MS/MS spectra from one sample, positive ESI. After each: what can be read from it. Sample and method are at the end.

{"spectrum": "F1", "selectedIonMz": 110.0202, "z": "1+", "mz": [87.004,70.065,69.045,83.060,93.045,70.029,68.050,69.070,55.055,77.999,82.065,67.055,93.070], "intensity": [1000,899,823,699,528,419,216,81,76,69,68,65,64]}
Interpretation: Fragments with one fitting formula: 70.029 C3H4NO+. No formula scored well. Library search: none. Observed at 5.6 min.

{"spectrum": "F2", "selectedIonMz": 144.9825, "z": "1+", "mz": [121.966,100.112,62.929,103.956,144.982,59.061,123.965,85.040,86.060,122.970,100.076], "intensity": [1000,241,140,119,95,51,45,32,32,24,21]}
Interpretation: Reads as inorganic or metal-containing ion. Observed at 5.6 min.

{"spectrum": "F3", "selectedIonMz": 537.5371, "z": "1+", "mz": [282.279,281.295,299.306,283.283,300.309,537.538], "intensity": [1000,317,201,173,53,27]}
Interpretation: Tentatively N-[2-(hexadecanoylamino)ethyl]hexadecanamide, CCCCCCCCCCCCCCCC(=O)NCCNC(=O)CCCCCCCCCCCCCCC or a related isomer (C34H68N2O2, [M+H]+). Class: Fatty Acyls. Observed at 5.6 min.
Ranked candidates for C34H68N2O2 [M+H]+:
N-[2-(hexadecanoylamino)ethyl]hexadecanamide, CCCCCCCCCCCCCCCC(=O)NCCNC(=O)CCCCCCCCCCCCCCC (68%)
not listed (32%)
Peak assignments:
281.295 = C18H37N2+
282.279 = C18H36NO+
299.306 = C18H39N2O+
537.538 = precursor

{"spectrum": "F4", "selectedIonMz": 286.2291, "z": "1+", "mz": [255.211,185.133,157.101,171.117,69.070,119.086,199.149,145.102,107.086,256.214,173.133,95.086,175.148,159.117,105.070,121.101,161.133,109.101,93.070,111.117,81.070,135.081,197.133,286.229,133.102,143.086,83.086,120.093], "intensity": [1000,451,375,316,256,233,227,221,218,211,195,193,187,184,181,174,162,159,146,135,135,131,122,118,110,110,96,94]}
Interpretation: Fragments with one fitting formula: 173.133 C13H17+, 171.117 C13H15+, 161.133 C12H17+, 159.117 C12H15+, 157.101 C12H13+, 145.102 C11H13+, 143.086 C11H11+, 133.102 C10H13+, 121.101 C9H13+, 119.086 C9H11+, 111.117 C8H15+, 109.101 C8H13+, 107.086 C8H11+, 105.070 C8H9+, 95.086 C7H11+, 93.070 C7H9+, 83.086 C6H11+, 81.070 C6H9+, 69.070 C5H9+. No formula scored well. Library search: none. Observed at 5.7 min.

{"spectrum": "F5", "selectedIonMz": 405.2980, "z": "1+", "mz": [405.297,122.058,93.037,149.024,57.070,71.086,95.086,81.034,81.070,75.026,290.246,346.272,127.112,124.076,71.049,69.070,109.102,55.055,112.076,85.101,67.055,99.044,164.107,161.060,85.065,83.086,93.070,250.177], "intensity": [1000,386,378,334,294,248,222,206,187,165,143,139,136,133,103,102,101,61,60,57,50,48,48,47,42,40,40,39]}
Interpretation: Fragments with one fitting formula: 164.107 C10H14NO+, 127.112 C8H15O+, 124.076 C7H10NO+, 112.076 C6H10NO+, 109.102 C8H13+, 99.044 C5H7O2+, 95.086 C7H11+, 93.070 C7H9+, 85.101 C6H13+, 85.065 C5H9O+, 83.086 C6H11+, 81.070 C6H9+, 81.034 C5H5O+, 71.086 C5H11+, 71.049 C4H7O+, 69.070 C5H9+, 67.055 C5H7+, 57.070 C4H9+, 55.055 C4H7+. No formula scored well. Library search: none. Observed at 5.7 min.

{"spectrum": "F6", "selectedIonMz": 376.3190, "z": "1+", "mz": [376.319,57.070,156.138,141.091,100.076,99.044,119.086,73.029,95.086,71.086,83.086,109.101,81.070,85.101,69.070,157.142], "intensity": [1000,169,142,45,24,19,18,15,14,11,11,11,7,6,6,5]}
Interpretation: Tentative composition C22H43NNaO2+. Observed at 5.7 min.
Peak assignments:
57.070 = C4H9+
71.086 = C5H11+
73.029 = C3H5O2+
83.086 = C6H11+
95.086 = C7H11+
99.044 = C5H7O2+
100.076 = C5H10NO+
109.101 = C8H13+
119.086 = C9H11+
141.091 = C8H13O2+
156.138 = C9H18NO+
376.319 = precursor

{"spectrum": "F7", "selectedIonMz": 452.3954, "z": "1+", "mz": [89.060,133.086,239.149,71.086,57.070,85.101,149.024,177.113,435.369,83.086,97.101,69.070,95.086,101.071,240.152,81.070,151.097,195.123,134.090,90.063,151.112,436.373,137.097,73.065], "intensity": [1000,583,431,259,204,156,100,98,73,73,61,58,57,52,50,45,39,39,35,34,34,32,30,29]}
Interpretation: Tentatively CCCCCCCCCCCCCCOCCOCCOCCOCCOCCO or a related isomer (C24H50O6, [M+NH4]+). Class: Organooxygen compounds. Observed at 5.7 min.
Ranked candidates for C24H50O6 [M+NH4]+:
CCCCCCCCCCCCCCOCCOCCOCCOCCOCCO (54%)
not listed (46%)
Peak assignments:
57.070 = C4H9+
69.070 = C5H9+
71.086 = C5H11+
81.070 = C6H9+
83.086 = C6H11+
85.101 = C6H13+
95.086 = C7H11+
97.101 = C7H13+
239.149 = C10H23O6+
435.369 = C24H51O6+ (NH3 lost)

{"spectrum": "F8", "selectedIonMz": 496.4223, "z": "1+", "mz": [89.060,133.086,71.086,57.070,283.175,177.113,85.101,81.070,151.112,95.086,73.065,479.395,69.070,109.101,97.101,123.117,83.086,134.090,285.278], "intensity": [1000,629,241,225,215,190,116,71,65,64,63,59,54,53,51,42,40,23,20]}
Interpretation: Tentatively 3,6,9,12,15,18-Hexaoxadotriacontan-1-ol, CCCCCCCCCCCCCCOCCOCCOCCOCCOCCOCCO or a related isomer (C26H54O7, [M+NH4]+). Class: Organooxygen compounds. Observed at 5.7 min.
Ranked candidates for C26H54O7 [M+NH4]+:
3,6,9,12,15,18-Hexaoxadotriacontan-1-ol, CCCCCCCCCCCCCCOCCOCCOCCOCCOCCOCCO (57%)
not listed (43%)
Peak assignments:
57.070 = C4H9+
69.070 = C5H9+
71.086 = C5H11+
73.065 = C4H9O+
81.070 = C6H9+
85.101 = C6H13+
95.086 = C7H11+
97.101 = C7H13+
109.101 = C8H13+
123.117 = C9H15+
151.112 = C10H15O+
283.175 = C12H27O7+
479.395 = C26H55O7+ (NH3 lost)

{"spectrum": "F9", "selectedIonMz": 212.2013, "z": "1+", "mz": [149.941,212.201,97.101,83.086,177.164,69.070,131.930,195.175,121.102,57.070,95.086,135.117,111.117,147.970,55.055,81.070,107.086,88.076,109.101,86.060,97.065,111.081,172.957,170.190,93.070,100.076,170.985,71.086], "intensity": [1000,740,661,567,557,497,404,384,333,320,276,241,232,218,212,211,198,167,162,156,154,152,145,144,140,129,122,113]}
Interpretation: Tentative composition C13H26NO+. A better scan would help confirm this. Observed at 5.7 min.
Peak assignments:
55.055 = C4H7+ (C9H19NO lost)
57.070 = C4H9+ (C9H17NO lost)
69.070 = C5H9+ (C8H17NO lost)
71.086 = C5H11+ (C8H15NO lost)
81.070 = C6H9+ (C7H17NO lost)
83.086 = C6H11+ (C7H15NO lost)
86.060 = C4H8NO+ (C9H18 lost)
88.076 = C4H10NO+ (C9H16 lost)
93.070 = C7H9+ (C6H17NO lost)
95.086 = C7H11+ (C6H15NO lost)
97.065 = C6H9O+ (C7H17N lost)
97.101 = C7H13+ (C6H13NO lost)
100.076 = C5H10NO+ (C8H16 lost)
107.086 = C8H11+ (C5H15NO lost)
109.101 = C8H13+ (C5H13NO lost)
111.081 = C7H11O+ (C6H15N lost)
111.117 = C8H15+ (C5H11NO lost)
135.117 = C10H15+ (C3H11NO lost)
170.190 = C11H24N+ (C2H2O lost)
177.164 = C13H21+ (H2O + NH3 lost)
195.175 = C13H23O+ (NH3 lost)
212.201 = precursor

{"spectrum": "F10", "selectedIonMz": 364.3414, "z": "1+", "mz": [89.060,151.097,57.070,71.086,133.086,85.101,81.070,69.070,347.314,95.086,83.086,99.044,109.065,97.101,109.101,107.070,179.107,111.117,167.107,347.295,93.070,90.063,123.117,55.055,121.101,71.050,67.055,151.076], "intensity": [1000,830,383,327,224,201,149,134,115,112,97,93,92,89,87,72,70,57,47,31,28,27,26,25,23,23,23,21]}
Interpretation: Tentatively 2-[2-(2-tetradecoxyethoxy)ethoxy]ethanol, CCCCCCCCCCCCCCOCCOCCOCCO or a related isomer (C20H42O4, [M+NH4]+). Class: Organooxygen compounds. Observed at 5.7 min.
Ranked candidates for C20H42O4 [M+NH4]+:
2-[2-(2-tetradecoxyethoxy)ethoxy]ethanol, CCCCCCCCCCCCCCOCCOCCOCCO (62%)
not listed (38%)
Peak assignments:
57.070 = C4H9+
69.070 = C5H9+
71.086 = C5H11+
81.070 = C6H9+
83.086 = C6H11+
85.101 = C6H13+
95.086 = C7H11+
97.101 = C7H13+
99.044 = C5H7O2+
107.070 = C4H11O3+
109.065 = C7H9O+
109.101 = C8H13+
111.117 = C8H15+
151.097 = C6H15O4+

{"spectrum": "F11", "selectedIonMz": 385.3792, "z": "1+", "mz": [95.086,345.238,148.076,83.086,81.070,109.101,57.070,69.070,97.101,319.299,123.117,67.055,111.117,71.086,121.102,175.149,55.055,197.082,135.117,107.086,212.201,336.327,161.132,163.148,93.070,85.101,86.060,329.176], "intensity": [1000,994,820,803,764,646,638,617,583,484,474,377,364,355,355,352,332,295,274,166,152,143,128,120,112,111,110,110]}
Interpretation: Fragments with one fitting formula: 163.148 C12H19+, 161.132 C12H17+, 135.117 C10H15+, 123.117 C9H15+, 121.102 C9H13+, 111.117 C8H15+, 109.101 C8H13+, 107.086 C8H11+, 97.101 C7H13+, 95.086 C7H11+, 93.070 C7H9+, 86.060 C4H8NO+, 85.101 C6H13+, 83.086 C6H11+, 81.070 C6H9+, 71.086 C5H11+, 69.070 C5H9+, 67.055 C5H7+, 57.070 C4H9+, 55.055 C4H7+. No formula scored well. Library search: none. Observed at 5.7 min.

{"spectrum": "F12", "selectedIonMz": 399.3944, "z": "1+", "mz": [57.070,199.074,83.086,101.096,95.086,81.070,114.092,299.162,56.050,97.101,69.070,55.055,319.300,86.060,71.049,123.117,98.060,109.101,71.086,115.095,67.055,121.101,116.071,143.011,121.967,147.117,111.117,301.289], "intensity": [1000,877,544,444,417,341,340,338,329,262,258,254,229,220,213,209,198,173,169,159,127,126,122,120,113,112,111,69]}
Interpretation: Fragments with one fitting formula: 147.117 C11H15+, 123.117 C9H15+, 121.101 C9H13+, 116.071 C5H10NO2+, 114.092 C6H12NO+, 111.117 C8H15+, 109.101 C8H13+, 101.096 C6H13O+, 98.060 C5H8NO+, 97.101 C7H13+, 95.086 C7H11+, 86.060 C4H8NO+, 83.086 C6H11+, 81.070 C6H9+, 71.086 C5H11+, 71.049 C4H7O+, 69.070 C5H9+, 67.055 C5H7+, 57.070 C4H9+, 56.050 C3H6N+, 55.055 C4H7+. No formula scored well. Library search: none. Observed at 5.7 min.

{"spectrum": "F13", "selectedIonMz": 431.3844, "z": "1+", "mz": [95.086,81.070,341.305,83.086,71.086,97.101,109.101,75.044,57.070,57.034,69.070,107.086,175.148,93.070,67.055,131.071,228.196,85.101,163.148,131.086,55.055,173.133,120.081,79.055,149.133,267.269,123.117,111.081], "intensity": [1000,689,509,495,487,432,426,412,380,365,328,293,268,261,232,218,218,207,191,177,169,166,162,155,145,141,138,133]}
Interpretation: Tentative composition C24H51N2O4+. Observed at 5.8 min.
Peak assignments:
55.055 = C4H7+
57.034 = C3H5O+
57.070 = C4H9+
67.055 = C5H7+
69.070 = C5H9+
71.086 = C5H11+
75.044 = C3H7O2+
79.055 = C6H7+
81.070 = C6H9+
83.086 = C6H11+
85.101 = C6H13+
93.070 = C7H9+
95.086 = C7H11+
97.101 = C7H13+
107.086 = C8H11+
109.101 = C8H13+
111.081 = C7H11O+
120.081 = C8H10N+
123.117 = C9H15+
131.071 = C6H11O3+
131.086 = C10H11+
149.133 = C11H17+
163.148 = C12H19+
173.133 = C13H17+
175.148 = C13H19+
228.196 = C13H26NO2+
267.269 = C18H35O+ (C6H16N2O3 lost)
341.305 = C21H41O3+ (C3H10N2O lost)

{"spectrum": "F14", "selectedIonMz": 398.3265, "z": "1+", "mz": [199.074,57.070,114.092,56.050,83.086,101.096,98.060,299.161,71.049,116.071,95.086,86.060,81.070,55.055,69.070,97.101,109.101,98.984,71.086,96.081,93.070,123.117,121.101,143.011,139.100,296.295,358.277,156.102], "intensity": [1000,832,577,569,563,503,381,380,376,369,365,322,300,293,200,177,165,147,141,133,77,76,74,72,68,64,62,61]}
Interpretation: Tentative composition C23H44NO4+. Observed at 5.8 min.
Peak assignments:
55.055 = C4H7+
56.050 = C3H6N+
57.070 = C4H9+
69.070 = C5H9+
71.049 = C4H7O+
71.086 = C5H11+
81.070 = C6H9+
83.086 = C6H11+
86.060 = C4H8NO+
93.070 = C7H9+
95.086 = C7H11+
96.081 = C6H10N+
97.101 = C7H13+
98.060 = C5H8NO+
101.096 = C6H13O+
109.101 = C8H13+
114.092 = C6H12NO+
116.071 = C5H10NO2+
121.101 = C9H13+
123.117 = C9H15+
156.102 = C8H14NO2+
296.295 = C19H38NO+ (C4H6O3 lost)

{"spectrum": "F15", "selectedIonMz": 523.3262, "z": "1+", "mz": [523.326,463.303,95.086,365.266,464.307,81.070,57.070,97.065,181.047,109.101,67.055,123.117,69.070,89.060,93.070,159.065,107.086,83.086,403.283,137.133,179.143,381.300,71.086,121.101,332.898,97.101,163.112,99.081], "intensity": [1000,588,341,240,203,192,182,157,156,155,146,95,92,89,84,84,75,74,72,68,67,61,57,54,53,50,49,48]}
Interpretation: Tentatively 2,3-diacetyloxypropyl 3-acetyloxyoctadecanoate, CCCCCCCCCCCCCCCC(CC(=O)OCC(COC(C)=O)OC(C)=O)OC(C)=O or a related isomer (C27H48O8, [M+Na]+). Observed at 5.8 min.
Ranked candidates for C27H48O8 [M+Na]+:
2,3-diacetyloxypropyl 12-acetyloxyoctadecanoate, CCCCCCC(CCCCCCCCCCC(=O)OCC(COC(C)=O)OC(C)=O)OC(C)=O (11%)
CCCCCCCC(CCCCCCCCCC(=O)OCC(COC(C)=O)OC(C)=O)OC(C)=O (5%)
2,3-diacetyloxypropyl 3-acetyloxyoctadecanoate, CCCCCCCCCCCCCCCC(CC(=O)OCC(COC(C)=O)OC(C)=O)OC(C)=O (3%)
not listed (81%)
Peak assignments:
57.070 = C4H9+
67.055 = C5H7+
69.070 = C5H9+
71.086 = C5H11+
81.070 = C6H9+
83.086 = C6H11+
93.070 = C7H9+
95.086 = C7H11+
97.065 = C6H9O+
97.101 = C7H13+
99.081 = C6H11O+
107.086 = C8H11+
109.101 = C8H13+
121.101 = C9H13+
123.117 = C9H15+
137.133 = C10H17+
159.065 = C7H11O4+
163.112 = C11H15O+
179.143 = C12H19O+
181.047 = C7H10NaO4+
365.266 = C20H38NaO4+ (C7H10O4 lost)
381.300 = C23H41O4+ (C4H7NaO4 lost)
403.283 = C23H40NaO4+ (C4H8O4 lost)
463.303 = C25H44NaO6+ (C2H4O2 lost)
523.326 = precursor

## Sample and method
Sample origin: Mus musculus
Acquired on: Q Exactive
Run details: material: blood plasma; time: 10 weeks
Study: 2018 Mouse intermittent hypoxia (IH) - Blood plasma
